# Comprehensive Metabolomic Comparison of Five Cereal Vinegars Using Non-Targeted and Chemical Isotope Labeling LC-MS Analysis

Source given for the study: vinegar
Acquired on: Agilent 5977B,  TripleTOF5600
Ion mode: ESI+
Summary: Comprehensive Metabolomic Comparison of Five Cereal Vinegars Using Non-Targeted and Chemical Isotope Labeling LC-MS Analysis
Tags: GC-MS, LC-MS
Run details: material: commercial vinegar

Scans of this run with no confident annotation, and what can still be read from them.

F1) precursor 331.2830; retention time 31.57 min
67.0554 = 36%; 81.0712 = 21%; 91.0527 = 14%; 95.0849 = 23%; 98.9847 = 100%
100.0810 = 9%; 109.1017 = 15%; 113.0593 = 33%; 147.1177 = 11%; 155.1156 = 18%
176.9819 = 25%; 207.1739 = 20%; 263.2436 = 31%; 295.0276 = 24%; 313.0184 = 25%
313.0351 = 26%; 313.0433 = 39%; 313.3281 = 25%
Tentative composition C19H39O4+.

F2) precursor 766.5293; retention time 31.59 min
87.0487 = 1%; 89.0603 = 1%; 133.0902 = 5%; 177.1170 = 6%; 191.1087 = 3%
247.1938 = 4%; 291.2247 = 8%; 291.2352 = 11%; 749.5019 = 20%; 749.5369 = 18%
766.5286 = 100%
Tentative composition C39H76NO13+. This spectrum alone may not be enough to confirm it.

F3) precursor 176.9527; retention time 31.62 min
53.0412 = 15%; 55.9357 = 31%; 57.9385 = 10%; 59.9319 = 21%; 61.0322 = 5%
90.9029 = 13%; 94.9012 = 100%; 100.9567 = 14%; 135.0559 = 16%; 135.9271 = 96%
Likely inorganic or metal-containing ion.

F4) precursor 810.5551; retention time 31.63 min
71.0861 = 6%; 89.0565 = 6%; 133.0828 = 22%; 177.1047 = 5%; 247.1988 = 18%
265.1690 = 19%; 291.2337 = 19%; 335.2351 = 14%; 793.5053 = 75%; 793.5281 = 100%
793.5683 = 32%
Precursor loses NH3 to 793.5281. By mass alone: 71.0861 C5H11+.

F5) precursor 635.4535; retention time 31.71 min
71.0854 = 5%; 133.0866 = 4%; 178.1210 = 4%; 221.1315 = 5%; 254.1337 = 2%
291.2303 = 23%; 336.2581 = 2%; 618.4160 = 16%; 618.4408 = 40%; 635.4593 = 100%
Tentative composition C33H64NO10+. What was isolated is the M+1 isotope of that ion.

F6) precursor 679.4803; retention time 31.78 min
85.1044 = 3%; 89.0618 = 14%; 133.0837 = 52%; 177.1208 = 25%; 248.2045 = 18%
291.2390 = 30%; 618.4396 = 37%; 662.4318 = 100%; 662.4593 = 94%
Tentative composition C35H68NO11+. What was isolated is the M+1 isotope of that ion.

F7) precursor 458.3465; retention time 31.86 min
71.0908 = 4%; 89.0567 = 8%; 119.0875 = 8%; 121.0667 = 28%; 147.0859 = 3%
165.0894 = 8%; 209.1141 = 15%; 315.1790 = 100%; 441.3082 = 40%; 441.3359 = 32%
Composition C25H48NO6+; not identified further. A better scan would help confirm this.

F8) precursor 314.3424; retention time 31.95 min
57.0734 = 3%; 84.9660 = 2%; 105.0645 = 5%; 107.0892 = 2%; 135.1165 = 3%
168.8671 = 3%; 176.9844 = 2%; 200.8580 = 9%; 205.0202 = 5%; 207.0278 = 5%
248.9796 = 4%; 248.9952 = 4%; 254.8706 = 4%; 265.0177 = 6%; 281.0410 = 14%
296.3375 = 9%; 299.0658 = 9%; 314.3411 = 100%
Unknown.
